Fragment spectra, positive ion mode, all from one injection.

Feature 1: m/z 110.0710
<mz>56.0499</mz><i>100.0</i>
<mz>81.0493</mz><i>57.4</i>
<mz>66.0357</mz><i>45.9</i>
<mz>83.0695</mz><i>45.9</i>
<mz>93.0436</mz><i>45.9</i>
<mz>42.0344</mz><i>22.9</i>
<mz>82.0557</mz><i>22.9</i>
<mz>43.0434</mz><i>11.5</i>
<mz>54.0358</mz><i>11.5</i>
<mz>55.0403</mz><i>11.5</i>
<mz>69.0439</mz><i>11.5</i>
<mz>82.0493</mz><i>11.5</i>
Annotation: Composition C5H8N3+; not identified further. May be an in-source fragment. It comes off at 446 s.

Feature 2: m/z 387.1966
<mz>272.1740</mz><i>100.0</i>
<mz>175.1184</mz><i>47.9</i> C6H15N4O2+
<mz>227.0687</mz><i>17.7</i>
<mz>70.0670</mz><i>9.5</i>
<mz>254.1497</mz><i>9.5</i> C12H20N3O3+
<mz>255.1364</mz><i>7.1</i> C13H15N6+
<mz>60.0601</mz><i>4.8</i>
<mz>88.0366</mz><i>4.8</i>
<mz>112.0352</mz><i>4.8</i>
<mz>112.0828</mz><i>4.8</i>
<mz>112.1007</mz><i>4.8</i>
<mz>115.0870</mz><i>4.8</i> C5H11N2O+
<mz>116.0629</mz><i>4.8</i>
<mz>140.0780</mz><i>4.8</i>
<mz>157.1045</mz><i>4.8</i>
<mz>158.0871</mz><i>4.8</i>
<mz>184.0646</mz><i>4.8</i>
<mz>195.1173</mz><i>4.8</i>
Annotation: C15H27N6O6+; most likely C15H26N6O6 as [M+H]+. No structure assigned. A better scan would help confirm this. Confidence 0.89. It comes off at 446 s.
Structure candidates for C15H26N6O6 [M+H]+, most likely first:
  aspartylprolylarginine, NC(N)=NCCCC(NC(=O)C1CCCN1C(=O)C(N)CC(=O)O)C(=O)O: 0.43
  not listed: 0.57

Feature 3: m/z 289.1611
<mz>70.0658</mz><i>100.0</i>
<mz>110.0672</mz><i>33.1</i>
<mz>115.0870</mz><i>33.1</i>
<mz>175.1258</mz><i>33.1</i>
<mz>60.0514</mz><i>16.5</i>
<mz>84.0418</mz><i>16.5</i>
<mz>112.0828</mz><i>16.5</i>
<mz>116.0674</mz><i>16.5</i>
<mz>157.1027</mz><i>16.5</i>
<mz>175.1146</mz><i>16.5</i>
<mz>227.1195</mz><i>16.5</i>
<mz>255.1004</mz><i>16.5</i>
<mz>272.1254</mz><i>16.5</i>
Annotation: Best ion formula, uncertain: C10H21N6O4+. This spectrum alone may not be enough to confirm it. It comes off at 447 s.

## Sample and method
Organism or sample type: Homo sapiens
Acquired on: ABI Sciex 6600 TripleTOF
Sample: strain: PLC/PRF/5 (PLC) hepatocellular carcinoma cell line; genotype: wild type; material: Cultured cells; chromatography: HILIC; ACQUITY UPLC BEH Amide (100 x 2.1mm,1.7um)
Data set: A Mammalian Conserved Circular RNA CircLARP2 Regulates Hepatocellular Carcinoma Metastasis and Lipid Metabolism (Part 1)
